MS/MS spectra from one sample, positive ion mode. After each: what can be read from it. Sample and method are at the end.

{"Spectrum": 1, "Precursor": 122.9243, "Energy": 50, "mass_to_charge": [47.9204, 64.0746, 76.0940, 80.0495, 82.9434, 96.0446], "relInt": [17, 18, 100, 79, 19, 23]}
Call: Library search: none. No confident formula. Eluted at 7.5 min.

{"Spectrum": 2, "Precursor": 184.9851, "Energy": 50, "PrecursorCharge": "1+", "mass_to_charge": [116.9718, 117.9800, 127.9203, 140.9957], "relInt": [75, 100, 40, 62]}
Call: Reads as inorganic or metal-containing ion. (p = 0.65). Eluted at 7.5 min.

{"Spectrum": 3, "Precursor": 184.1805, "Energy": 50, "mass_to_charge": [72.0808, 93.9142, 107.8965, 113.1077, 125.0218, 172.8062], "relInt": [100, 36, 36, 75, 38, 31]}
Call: Ion formula probably C10H22N3+. (p = 0.73) The spectrum may be mixed. Eluted at 7.5 min.
Fragment ions: 113.1077 C6H13N2+ loss of C4H9N; 72.0808 C4H10N+ loss of C6H12N2

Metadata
Acquired on: Thermo Orbitrap Exploris 240
Run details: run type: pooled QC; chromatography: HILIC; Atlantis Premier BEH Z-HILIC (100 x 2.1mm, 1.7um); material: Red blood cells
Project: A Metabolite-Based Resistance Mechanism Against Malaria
